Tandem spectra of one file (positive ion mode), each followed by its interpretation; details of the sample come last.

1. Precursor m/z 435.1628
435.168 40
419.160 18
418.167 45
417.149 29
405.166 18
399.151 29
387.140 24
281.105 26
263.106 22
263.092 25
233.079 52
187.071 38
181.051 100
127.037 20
Best ion formula, uncertain: C22H27O9+. A better scan would help confirm this. Much of the strong signal is not assigned to this ion. Retention time: 3.4 min.

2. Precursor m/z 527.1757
343.101 15 C15H19O9+ loss of C9H12O4
325.090 5 C15H17O8+
199.058 8 C9H11O5+
185.081 20 C9H13O4+
182.051 10
181.048 100 C9H9O4+
[M+H]+ of C24H30O13; a weak lead is COc1cc(C(=O)OCC2OC(Oc3cc(OC)c(OC)c(OC)c3)C(O)C(O)C2O)cc(OC)c1O or something close to it. Estimated probability 0.53. Retention time: 3.4 min.
Structure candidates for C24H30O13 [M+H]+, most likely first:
  COc1cc(C(=O)OCC2OC(Oc3cc(OC)c(OC)c(OC)c3)C(O)C(O)C2O)cc(OC)c1O (0.12)
  COc1cc(OC)c(OC2OC(COC(=O)c3cc(OC)c(O)c(OC)c3)C(O)C(O)C2O)c(OC)c1 (in silico) (0.04)
  none of these (0.84)

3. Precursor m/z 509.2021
507.271 5
401.092 5
377.117 5
365.159 6 C19H25O7+ loss of C6H8O4
344.099 5
343.100 24 C15H19O9+ loss of C10H14O2
326.096 6
325.091 8 C15H17O8+ loss of C10H16O3
281.097 6
199.064 15
182.052 23
181.049 100 C9H9O4+
161.103 6
153.053 10
Best ion formula, uncertain: C25H33O11+. A better scan would help confirm this. Estimated probability 0.69. Retention time: 3.4 min.

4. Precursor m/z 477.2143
298.155 44 C19H22O3+•
297.148 100 C19H21O3+ loss of C6H12O6
280.143 22 C19H20O2+•
279.135 38 C19H19O2+ loss of C6H14O7
248.994 13
237.089 25 C16H13O2+
233.092 28
233.024 20
205.075 15
192.084 15
185.122 14
119.047 18
107.051 13
99.084 14
Ion C25H33O9+, likely [M+H]+ of C25H32O9; structure open. A better scan would help confirm this. Estimated probability 0.91. Retention time: 3.5 min.

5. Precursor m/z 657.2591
655.249 3
380.221 4
344.102 4
343.103 53 C15H19O9+
337.106 4 C20H17O5+
325.090 4
295.128 6
280.144 4
239.086 4
225.090 6 C15H13O2+
199.058 14
182.050 9
181.086 4
181.048 100 C9H9O4+
Ion C34H41O13+, likely [M+H]+ of C34H40O13; structure open. Estimated probability 0.79. Retention time: 3.5 min.
Structure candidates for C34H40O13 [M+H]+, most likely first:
  COc1cc(C(=O)OCC2OC(OC(CCc3ccc(O)cc3)CC(=O)CCc3ccc(O)cc3)C(O)C(O)C2O)cc(OC)c1O (in silico) (0.12)
  none of these (0.88)

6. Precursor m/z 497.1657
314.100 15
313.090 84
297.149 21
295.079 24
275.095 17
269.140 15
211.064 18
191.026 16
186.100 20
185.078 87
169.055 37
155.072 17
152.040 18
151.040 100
Composition C23H29O12+; not identified further. A better scan would help confirm this. Retention time: 3.5 min.

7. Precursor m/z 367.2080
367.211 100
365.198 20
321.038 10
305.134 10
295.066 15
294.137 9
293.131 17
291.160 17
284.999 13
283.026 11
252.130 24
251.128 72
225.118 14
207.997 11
Best ion formula, uncertain: C18H32NaO6+. A better scan would help confirm this. Retention time: 3.5 min.

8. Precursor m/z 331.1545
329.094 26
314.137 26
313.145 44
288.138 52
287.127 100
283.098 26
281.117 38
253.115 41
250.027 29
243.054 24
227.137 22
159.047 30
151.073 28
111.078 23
Precursor loses H2O to 313.145. Retention time: 3.5 min.

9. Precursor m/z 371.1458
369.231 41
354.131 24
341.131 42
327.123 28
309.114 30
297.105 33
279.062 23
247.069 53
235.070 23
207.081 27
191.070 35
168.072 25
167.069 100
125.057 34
Best ion formula, uncertain: C21H23O6+. A better scan would help confirm this. Much of the strong signal is not assigned to this ion. Retention time: 3.5 min.

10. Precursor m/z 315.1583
298.148 5
297.148 38 C19H21O3+ loss of H2O
281.153 4
280.141 14
279.138 100 C19H19O2+ loss of 2 H2O
253.119 4
241.083 6
237.090 9 C16H13O2+ loss of C3H10O2
225.091 10 C15H13O2+ loss of C4H10O2
223.077 5
212.076 7
211.073 39
199.074 6 C13H11O2+ loss of C6H12O2
172.087 4
[M+H]+ of C19H22O4; a weak lead is Oc1ccc2cc1Oc1ccc(cc1)CCC(O)CC(O)CC2 or something close to it. Estimated probability 0.51. Retention time: 3.6 min.
Structure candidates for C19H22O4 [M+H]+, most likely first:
  Oc1ccc2cc1Oc1ccc(cc1)CCC(O)CC(O)CC2 (0.18)
  Oc1ccc2cc1Oc1ccc(cc1)CCCCC(O)C(O)C2 (in silico) (0.04)
  Oc1ccc2cc1Oc1ccc(cc1)C(O)CCCC(O)CC2 (0.04)
  Oc1ccc2cc1Oc1ccc(cc1)C(O)CC(O)CCCC2 (0.03)
  none of these (0.71)

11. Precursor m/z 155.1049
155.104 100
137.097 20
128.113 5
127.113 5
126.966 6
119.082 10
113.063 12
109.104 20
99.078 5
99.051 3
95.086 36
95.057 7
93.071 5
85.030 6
Not annotated. Retention time: 3.7 min.

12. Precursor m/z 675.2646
673.236 9
345.163 10 C27H21+
343.101 29 C15H19O9+
331.150 17 C26H19+
327.156 10
314.094 26
313.090 91 C14H17O8+
295.079 22 C14H15O7+
199.058 13
181.050 100 C9H9O4+
169.046 9
152.042 17
151.040 51 C8H7O3+
137.061 18
[M+H]+ of C34H42O14; a weak lead is COc1cc(CC(CO)C(CO)Cc2ccc(OC3OC(COC(=O)c4ccc(O)c(OC)c4)C(O)C(O)C3O)c(OC)c2)ccc1O or something close to it. Likely class: Lignan glycosides. Estimated probability 0.55. Retention time: 3.7 min.
Structure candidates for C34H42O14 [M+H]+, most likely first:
  COc1cc(CC(CO)C(CO)Cc2ccc(OC3OC(COC(=O)c4ccc(O)c(OC)c4)C(O)C(O)C3O)c(OC)c2)ccc1O (0.55)
  none of these (0.45)

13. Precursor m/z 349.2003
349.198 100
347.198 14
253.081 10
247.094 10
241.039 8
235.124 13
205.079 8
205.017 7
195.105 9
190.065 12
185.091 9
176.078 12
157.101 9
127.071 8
Best ion formula, uncertain: C20H29O5+. A better scan would help confirm this. Retention time: 3.7 min.

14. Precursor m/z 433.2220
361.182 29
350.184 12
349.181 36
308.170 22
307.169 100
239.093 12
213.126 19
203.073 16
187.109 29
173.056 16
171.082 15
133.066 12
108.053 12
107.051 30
Best ion formula, uncertain: C24H33O7+. A better scan would help confirm this. Retention time: 3.7 min.

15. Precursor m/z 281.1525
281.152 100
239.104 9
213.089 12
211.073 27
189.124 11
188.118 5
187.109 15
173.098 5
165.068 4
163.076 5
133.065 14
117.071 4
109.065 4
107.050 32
Best ion formula, uncertain: C19H21O2+. A better scan would help confirm this. Retention time: 3.8 min.

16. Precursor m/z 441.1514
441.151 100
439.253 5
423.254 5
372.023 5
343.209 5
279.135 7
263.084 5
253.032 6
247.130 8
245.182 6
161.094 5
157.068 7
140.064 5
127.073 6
Best ion formula, uncertain: C22H26NaO8+. A better scan would help confirm this. Retention time: 3.8 min.

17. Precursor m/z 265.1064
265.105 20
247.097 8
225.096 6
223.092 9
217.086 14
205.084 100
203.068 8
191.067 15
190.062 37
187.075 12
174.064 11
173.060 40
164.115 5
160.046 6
Composition C14H17O5+; not identified further. A better scan would help confirm this. Much of the strong signal is not assigned to this ion. Retention time: 3.8 min.

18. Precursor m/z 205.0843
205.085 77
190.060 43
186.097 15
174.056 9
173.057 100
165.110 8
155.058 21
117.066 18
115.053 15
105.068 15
Composition C12H13O3+; not identified further. A better scan would help confirm this. Much of the strong signal is not assigned to this ion. Retention time: 3.8 min.

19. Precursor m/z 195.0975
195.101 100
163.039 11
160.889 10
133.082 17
Best ion formula, uncertain: C9H16NaO3+. A better scan would help confirm this. Retention time: 3.8 min.

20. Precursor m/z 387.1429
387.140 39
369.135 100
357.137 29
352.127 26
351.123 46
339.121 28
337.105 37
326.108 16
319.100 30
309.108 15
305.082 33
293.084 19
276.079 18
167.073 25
Ion C21H23O7+, likely [M+H]+ of C21H22O7; structure open. Retention time: 3.8 min.

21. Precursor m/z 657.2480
344.109 5
343.102 49 C15H19O9+
339.153 3
325.092 5 C15H17O8+
321.148 7 C21H21O3+
235.097 4
199.065 4
182.050 12
181.049 100 C9H9O4+
107.048 6 C7H7O+
Best ion formula, uncertain: C34H41O13+. Estimated probability 0.83. Retention time: 3.9 min.

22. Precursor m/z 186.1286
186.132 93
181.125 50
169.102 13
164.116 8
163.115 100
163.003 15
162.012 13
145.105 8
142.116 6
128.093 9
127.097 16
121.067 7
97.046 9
Precursor loses NH3 to 169.102. Fragments with one fitting formula: 169.102 C13H13+. Retention time: 3.9 min.

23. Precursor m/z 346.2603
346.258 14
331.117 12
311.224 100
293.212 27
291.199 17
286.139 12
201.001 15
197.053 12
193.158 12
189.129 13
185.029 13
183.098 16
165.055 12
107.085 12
Best ion formula, uncertain: C18H36NO5+. A better scan would help confirm this. Retention time: 3.9 min.

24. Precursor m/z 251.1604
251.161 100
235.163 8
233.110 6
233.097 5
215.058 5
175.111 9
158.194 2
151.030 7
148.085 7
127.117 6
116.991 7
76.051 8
Best ion formula, uncertain: C13H24NaO3+. A better scan would help confirm this. Retention time: 4.0 min.

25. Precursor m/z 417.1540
417.150 13 C22H25O8+ precursor
355.118 7 C20H19O6+ loss of C2H6O2
324.072 10
297.071 10
235.097 8 C13H15O4+ loss of C9H10O4
224.934 8
217.051 8
199.056 7
192.081 10
191.071 100 C11H11O3+
181.050 20 C9H9O4+
173.055 11
167.067 22
165.052 10
Best ion formula, uncertain: C22H25O8+. Estimated probability 0.58. Retention time: 4.0 min.

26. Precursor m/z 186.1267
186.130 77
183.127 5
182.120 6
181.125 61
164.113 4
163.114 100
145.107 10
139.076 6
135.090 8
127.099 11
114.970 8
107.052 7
Fragments with one fitting formula: 139.076 C8H11O2+. Retention time: 4.0 min.

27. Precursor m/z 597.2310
595.347 51
579.228 30
469.237 27
418.154 67 C29H22O3+•
417.153 66 C22H25O8+ loss of C10H12O3
399.147 30
387.139 40
263.094 75
233.078 26
192.074 31
191.070 100 C11H11O3+
181.050 64 C9H9O4+
179.070 27 C10H11O3+
167.069 55 C9H11O3+
Best ion formula, uncertain: C32H37O11+. Estimated probability 0.58. Retention time: 4.0 min.
Structure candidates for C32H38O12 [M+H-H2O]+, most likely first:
  buddlenol C, COc1cc(C(O)C(CO)Oc2c(OC)cc(C3OCC4C(c5cc(OC)c(O)c(OC)c5)OCC34)cc2OC)ccc1O (0.29)
  none of these (0.71)

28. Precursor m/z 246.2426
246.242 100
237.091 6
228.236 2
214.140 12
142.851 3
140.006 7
Composition C14H32NO2+; not identified further. Retention time: 4.1 min.

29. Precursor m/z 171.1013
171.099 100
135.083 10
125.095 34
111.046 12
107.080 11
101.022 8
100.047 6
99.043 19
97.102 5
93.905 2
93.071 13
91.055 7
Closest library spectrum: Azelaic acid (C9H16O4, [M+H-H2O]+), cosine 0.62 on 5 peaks; too weak to name it. Tentative formulas, best first: C9H15O3+ 0.85. Under C9H15O3+: assigned ions: 125.095 C8H13O+, 101.022 C4H5O3+, 99.043 C5H7O2+, 97.102 C7H13+, 93.071 C7H9+, 91.055 C7H7+. Precursor loses CH2O2 to 125.095, C2H2O3 to 97.102. Retention time: 4.2 min.

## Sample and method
Organism or sample type: Homo sapiens
Acquired on: maXis
Preparation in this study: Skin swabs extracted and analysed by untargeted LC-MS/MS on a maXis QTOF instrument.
Clinical group: psoriasis
Material: skin swab
Project: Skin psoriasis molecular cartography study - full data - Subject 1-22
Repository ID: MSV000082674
